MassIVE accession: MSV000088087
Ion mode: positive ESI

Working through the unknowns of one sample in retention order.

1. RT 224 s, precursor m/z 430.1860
137.060 = 100 C8H9O2+, 177.055 = 23 C10H9O3+, 294.134 = 16 C15H20NO5+, 178.058 = 10
116.071 = 9 C5H10NO2+, 235.097 = 9 C13H15O4+, 138.063 = 9, 217.086 = 9 C13H13O3+
430.187 = 8 C23H28NO7+ precursor, 145.029 = 6 C9H5O2+, 304.119 = 5 C16H18NO5+, 414.337 = 4
252.123 = 4 C13H18NO4+, 180.102 = 4, 146.032 = 3, 295.137 = 3
177.091 = 3, 219.065 = 2, 179.070 = 2, 168.102 = 2
293.211 = 2, 146.027 = 2, 218.090 = 2, 109.101 = 2
Result: Ion formula probably C23H28NO7+.

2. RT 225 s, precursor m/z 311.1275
107.049 = 100 C7H7O+, 206.118 = 20, 58.066 = 9, 164.107 = 9
147.044 = 6 C9H7O2+, 108.053 = 5, 100.076 = 5, 149.060 = 3
311.128 = 3 C19H19O4+ precursor, 121.065 = 3, 148.048 = 3, 147.081 = 2
Result: C19H19O4+; most likely C19H18O4 as [M+H]+. No structure assigned. A better scan would help confirm this.

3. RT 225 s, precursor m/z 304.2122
180.102 = 100, 125.060 = 90 C7H9O2+, 251.164 = 48 C15H23O3+, 269.117 = 16
269.175 = 13 C15H25O4+, 223.169 = 10 C14H23O2+, 95.086 = 10 C7H11+, 205.159 = 10 C14H21O+
252.167 = 10, 233.153 = 9 C15H21O2+, 109.101 = 7 C8H13+, 177.164 = 7 C13H21+
90.977 = 7, 81.034 = 7 C5H5O+, 107.086 = 7 C8H11+, 181.105 = 7
81.070 = 6 C6H9+, 245.165 = 6, 187.148 = 5 C14H19+, 143.071 = 5 C7H11O3+
138.092 = 5, 83.086 = 5 C6H11+, 126.063 = 5, 175.076 = 5
97.065 = 4 C6H9O+, 126.091 = 4, 166.086 = 4 C9H12NO2+, 97.101 = 4
127.112 = 4, 251.107 = 4, 119.086 = 3, 135.081 = 3
121.102 = 3, 270.120 = 3, 55.055 = 3, 101.060 = 3
Result: C15H30NO5+; most likely C15H26O5 as [M+NH4]+. No structure assigned.
Ranked candidates for C15H26O5 [M+NH4]+: 0.11 7-oxopentadecanedioic acid, O=C(O)CCCCCCCC(=O)CCCCCC(=O)O; 0.89 other

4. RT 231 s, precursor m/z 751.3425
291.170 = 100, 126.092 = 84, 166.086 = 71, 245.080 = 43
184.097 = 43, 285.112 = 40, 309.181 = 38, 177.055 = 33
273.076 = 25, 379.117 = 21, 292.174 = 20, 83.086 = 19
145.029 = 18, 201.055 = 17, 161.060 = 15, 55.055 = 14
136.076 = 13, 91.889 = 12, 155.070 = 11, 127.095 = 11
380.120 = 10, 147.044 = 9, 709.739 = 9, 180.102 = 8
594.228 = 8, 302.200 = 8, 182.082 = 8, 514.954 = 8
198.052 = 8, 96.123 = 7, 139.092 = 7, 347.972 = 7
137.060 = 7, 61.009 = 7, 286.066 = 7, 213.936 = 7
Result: Small ions: 155.070 C8H11O3+, 137.060 C8H9O2+, 136.076 C8H10NO+, 126.092 C7H12NO+, 83.086 C6H11+, 55.055 C4H7+.

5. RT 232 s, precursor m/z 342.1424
177.055 = 100 C10H9O3+, 147.044 = 53 C9H7O2+, 137.060 = 39 C8H9O2+, 145.029 = 33 C9H5O2+
178.058 = 32, 107.049 = 22 C7H7O+, 148.048 = 15, 146.032 = 7
179.061 = 5, 119.049 = 3, 138.064 = 3, 149.060 = 2
117.034 = 2, 206.118 = 2, 164.107 = 2
Result: Ion formula probably C16H21N3NaO4+.

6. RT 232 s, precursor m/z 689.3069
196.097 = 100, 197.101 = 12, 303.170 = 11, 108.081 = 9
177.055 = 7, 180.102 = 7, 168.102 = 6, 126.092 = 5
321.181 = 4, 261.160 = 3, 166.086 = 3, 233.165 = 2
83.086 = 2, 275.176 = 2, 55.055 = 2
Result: Small ions: 108.081 C7H10N+. Ranked ion formulas (unconfirmed): C38H45N2O10+ (90% of fragment height).

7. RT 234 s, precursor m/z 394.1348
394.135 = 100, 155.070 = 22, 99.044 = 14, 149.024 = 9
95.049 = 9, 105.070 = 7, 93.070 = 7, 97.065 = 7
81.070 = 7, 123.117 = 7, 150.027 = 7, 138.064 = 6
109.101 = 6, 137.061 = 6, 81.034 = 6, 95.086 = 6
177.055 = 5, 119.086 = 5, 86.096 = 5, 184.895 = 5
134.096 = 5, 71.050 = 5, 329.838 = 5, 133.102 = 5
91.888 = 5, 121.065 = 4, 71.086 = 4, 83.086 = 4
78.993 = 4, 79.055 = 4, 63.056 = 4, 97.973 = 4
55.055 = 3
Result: Ranked ion formulas (unconfirmed): C15H24NO11+ (82% of fragment height). Under C15H24NO11+: fragments: 177.055 C10H9O3+, 155.070 C8H11O3+, 149.024 C8H5O3+, 137.061 C8H9O2+, 134.096 C9H12N+, 133.102 C10H13+, 123.117 C9H15+, 121.065 C8H9O+, 119.086 C9H11+, 109.101 C8H13+, 105.070 C8H9+, 99.044 C5H7O2+, 97.065 C6H9O+, 95.086 C7H11+, 95.049 C6H7O+, 93.070 C7H9+, 86.096 C5H12N+, 83.086 C6H11+, 81.070 C6H9+, 81.034 C5H5O+, 79.055 C6H7+, 71.086 C5H11+, 71.050 C4H7O+, 55.055 C4H7+.

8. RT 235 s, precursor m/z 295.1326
107.049 = 100 C7H7O+, 177.055 = 13 C10H9O3+, 147.044 = 12 C9H7O2+, 173.060 = 11 C11H9O2+
137.060 = 9 C8H9O2+, 133.065 = 9 C9H9O+, 121.065 = 7 C8H9O+, 108.053 = 7
145.029 = 6 C9H5O2+, 147.081 = 6 C10H11O+, 145.065 = 5 C10H9O+, 149.060 = 5 C9H9O2+
203.071 = 4 C12H11O3+, 81.070 = 4, 291.138 = 4, 121.029 = 3
95.086 = 3, 247.075 = 3, 237.091 = 3, 175.076 = 3
219.081 = 2, 67.055 = 2, 255.102 = 2, 117.070 = 2
119.049 = 2, 81.034 = 2
Result: C19H19O3+; most likely C19H18O3 as [M+H]+. No structure assigned.

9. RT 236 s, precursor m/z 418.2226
177.055 = 100 C10H9O3+, 178.058 = 78, 112.112 = 63 C7H14N+, 259.181 = 30
146.097 = 24 C10H12N+, 145.029 = 19 C9H5O2+, 246.110 = 16, 146.032 = 14
81.034 = 13 C5H5O+, 137.060 = 12 C8H9O2+, 93.070 = 11 C7H9+, 179.061 = 10
81.070 = 8 C6H9+, 95.086 = 8 C7H11+, 123.081 = 8 C8H11O+, 133.102 = 8 C10H13+
121.102 = 8 C9H13+, 86.097 = 8 C5H12N+, 107.086 = 7 C8H11+, 149.096 = 7 C10H13O+
109.102 = 7 C8H13+, 287.175 = 6, 189.128 = 6 C13H17O+, 71.086 = 6 C5H11+
135.117 = 6 C10H15+, 83.086 = 5 C6H11+, 111.081 = 5 C7H11O+, 145.102 = 5 C11H13+
105.070 = 5 C8H9+, 165.091 = 5 C10H13O2+, 260.185 = 5, 56.050 = 5 C3H6N+
119.086 = 5 C9H11+, 120.081 = 4 C8H10N+, 113.115 = 4, 138.064 = 4
Result: Ion formula probably C23H32NO6+.

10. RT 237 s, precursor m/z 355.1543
137.060 = 100 C8H9O2+, 177.091 = 22 C11H13O2+, 179.070 = 11 C10H11O3+, 163.075 = 8 C10H11O2+
138.063 = 7, 178.095 = 4, 145.065 = 3, 95.086 = 2
109.101 = 2, 90.977 = 2, 59.050 = 2, 81.070 = 2
135.117 = 2
Result: Tentatively Tetrahydrocurcumin, COc1cc(CCC(=O)CC(=O)CCc2ccc(O)c(OC)c2)ccc1O (C21H24O6, [M+H-H2O]+).
Ranked candidates for C21H24O6 [M+H-H2O]+: 0.63 Tetrahydrocurcumin, COc1cc(CCC(=O)CC(=O)CCc2ccc(O)c(OC)c2)ccc1O; 0.11 1,7-bis(3-hydroxy-4-methoxyphenyl)heptane-3,5-dione, COc1ccc(CCC(=O)CC(=O)CCc2ccc(OC)c(O)c2)cc1O; 0.11 COc1ccc(CCC(=O)CC(=O)CCc2ccc(O)c(OC)c2)cc1O; 0.04 COc1cc(CCC(=O)CC(=O)CCc2ccc(O)c(CO)c2)ccc1O; 0.11 other

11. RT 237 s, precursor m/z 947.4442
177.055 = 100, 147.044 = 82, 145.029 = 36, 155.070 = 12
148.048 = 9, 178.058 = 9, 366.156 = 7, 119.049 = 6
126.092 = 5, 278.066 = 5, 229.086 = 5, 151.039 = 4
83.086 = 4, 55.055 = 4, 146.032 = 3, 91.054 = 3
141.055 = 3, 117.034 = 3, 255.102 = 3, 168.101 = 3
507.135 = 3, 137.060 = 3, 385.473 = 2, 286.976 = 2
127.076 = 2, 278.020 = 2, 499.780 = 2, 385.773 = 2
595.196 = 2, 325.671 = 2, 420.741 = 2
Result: Small ions: 155.070 C8H11O3+, 126.092 C7H12NO+.

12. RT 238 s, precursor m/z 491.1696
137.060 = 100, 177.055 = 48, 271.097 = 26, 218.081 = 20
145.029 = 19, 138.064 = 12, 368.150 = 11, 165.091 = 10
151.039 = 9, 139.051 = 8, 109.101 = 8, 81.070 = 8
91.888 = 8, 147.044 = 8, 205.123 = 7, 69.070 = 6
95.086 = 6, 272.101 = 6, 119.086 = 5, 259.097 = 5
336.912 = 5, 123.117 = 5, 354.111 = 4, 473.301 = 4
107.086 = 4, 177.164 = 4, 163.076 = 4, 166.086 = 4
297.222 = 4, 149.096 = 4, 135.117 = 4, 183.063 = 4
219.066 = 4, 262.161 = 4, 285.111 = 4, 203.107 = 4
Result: Small ions: 165.091 C10H13O2+, 139.051 C6H7N2O2+, 137.060 C8H9O2+, 109.101 C8H13+, 95.086 C7H11+, 81.070 C6H9+, 69.070 C5H9+. Ranked ion formulas (unconfirmed): C20H31N2O10S+ (96% of fragment height).

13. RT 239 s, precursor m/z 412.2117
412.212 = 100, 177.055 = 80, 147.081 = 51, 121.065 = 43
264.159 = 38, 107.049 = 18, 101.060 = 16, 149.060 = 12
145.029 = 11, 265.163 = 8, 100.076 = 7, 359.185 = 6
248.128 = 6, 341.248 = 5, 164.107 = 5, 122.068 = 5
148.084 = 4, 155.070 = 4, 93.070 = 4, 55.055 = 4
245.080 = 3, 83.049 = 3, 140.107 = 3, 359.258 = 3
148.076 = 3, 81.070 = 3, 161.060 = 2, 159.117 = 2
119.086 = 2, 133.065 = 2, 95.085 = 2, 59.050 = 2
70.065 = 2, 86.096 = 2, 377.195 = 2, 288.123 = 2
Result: Ranked ion formulas (unconfirmed): C24H30NO5+ (87% of fragment height). Under C24H30NO5+: fragments: 359.185 C21H27O5+, 264.159 C15H22NO3+, 248.128 C14H18NO3+, 245.080 C14H13O4+, 177.055 C10H9O3+, 164.107 C10H14NO+, 155.070 C8H11O3+, 149.060 C9H9O2+, 147.081 C10H11O+, 145.029 C9H5O2+, 121.065 C8H9O+, 107.049 C7H7O+, 101.060 C5H9O2+, 100.076 C5H10NO+, 93.070 C7H9+, 55.055 C4H7+.

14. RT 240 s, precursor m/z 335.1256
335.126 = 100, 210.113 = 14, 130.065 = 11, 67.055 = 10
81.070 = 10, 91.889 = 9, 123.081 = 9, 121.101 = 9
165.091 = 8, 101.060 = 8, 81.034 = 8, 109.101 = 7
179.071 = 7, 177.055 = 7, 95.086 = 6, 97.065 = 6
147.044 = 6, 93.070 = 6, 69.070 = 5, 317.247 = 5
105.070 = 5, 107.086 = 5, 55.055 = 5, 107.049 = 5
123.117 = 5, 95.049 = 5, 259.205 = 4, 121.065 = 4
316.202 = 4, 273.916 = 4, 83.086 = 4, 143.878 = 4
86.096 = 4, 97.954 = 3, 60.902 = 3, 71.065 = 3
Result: Small ions: 165.091 C10H13O2+, 130.065 C9H8N+, 123.117 C9H15+, 123.081 C8H11O+, 121.101 C9H13+, 121.065 C8H9O+, 109.101 C8H13+, 107.086 C8H11+, 107.049 C7H7O+, 105.070 C8H9+, 101.060 C5H9O2+, 97.065 C6H9O+, 95.086 C7H11+, 95.049 C6H7O+, 93.070 C7H9+, 86.096 C5H12N+, 83.086 C6H11+, 81.070 C6H9+, 81.034 C5H5O+, 69.070 C5H9+, 67.055 C5H7+, 55.055 C4H7+. Often a marker: 130.065 (indole methylene), 86.096 (leucine or isoleucine immonium); isomers are possible.

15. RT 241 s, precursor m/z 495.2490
177.055 = 100 C10H9O3+, 220.097 = 32 C12H14NO3+, 145.029 = 23 C9H5O2+, 370.165 = 11 C21H24NO5+
180.102 = 11 C10H14NO2+, 178.058 = 10, 126.092 = 9 C7H12NO+, 160.076 = 8 C10H10NO+
83.086 = 6 C6H11+, 149.096 = 4 C10H13O+, 55.055 = 4 C4H7+, 221.100 = 4
178.087 = 3, 192.102 = 3, 371.169 = 3, 345.180 = 2
146.032 = 2, 310.144 = 2
Result: C28H35N2O6+; most likely C28H34N2O6 as [M+H]+. No structure assigned.
